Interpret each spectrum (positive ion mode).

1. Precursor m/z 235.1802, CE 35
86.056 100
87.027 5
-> Tentative composition C14H23N2O+. Some main peaks are unassigned, so the spectrum may be mixed. It comes off at 3145 s.

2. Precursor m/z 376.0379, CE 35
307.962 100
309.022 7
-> Tentative composition C15H17Cl3N3O2+. This scan alone may not settle the call. Some main peaks are unassigned, so the spectrum may be mixed. It comes off at 3145 s.

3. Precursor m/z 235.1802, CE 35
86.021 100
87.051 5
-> Tentative composition C14H23N2O+. Some main peaks are unassigned, so the spectrum may be mixed. It comes off at 3146 s.

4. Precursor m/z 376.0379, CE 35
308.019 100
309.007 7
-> Tentative composition C15H17Cl3N3O2+. This scan alone may not settle the call. Some main peaks are unassigned, so the spectrum may be mixed. It comes off at 3147 s.

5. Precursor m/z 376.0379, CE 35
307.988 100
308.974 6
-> Likely Prochloraz, CCCN(CCOc1c(Cl)cc(Cl)cc1Cl)C(=O)n1ccnc1 (C15H16Cl3N3O2, [M+H]+). This scan alone may not settle the call. It comes off at 3148 s.
Annotated peaks: 308.974 = C14H8Cl3N2+ (loss of CH9NO2)
Chance of each structure for C15H16Cl3N3O2 [M+H]+: Prochloraz, CCCN(CCOc1c(Cl)cc(Cl)cc1Cl)C(=O)n1ccnc1 0.83 | other 0.17

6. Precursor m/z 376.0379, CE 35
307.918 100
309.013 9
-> Tentative composition C15H17Cl3N3O2+. This scan alone may not settle the call. Some main peaks are unassigned, so the spectrum may be mixed. It comes off at 3150 s.

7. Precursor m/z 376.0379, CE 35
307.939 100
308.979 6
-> Tentative composition C15H17Cl3N3O2+. This scan alone may not settle the call. Some main peaks are unassigned, so the spectrum may be mixed. It comes off at 3153 s.

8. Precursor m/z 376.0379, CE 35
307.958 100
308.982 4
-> Tentative composition C15H17Cl3N3O2+. This scan alone may not settle the call. Some main peaks are unassigned, so the spectrum may be mixed. It comes off at 3154 s.

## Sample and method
Species named by the depositors: Cucurbita maxima
MS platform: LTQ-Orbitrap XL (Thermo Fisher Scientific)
Sample: tissue: fruit; isolate: KDRI2022_SE67_CM0001; organism: Cucurbita maxima; treatment: raw
Study: LC-MS analysis of boiled squash
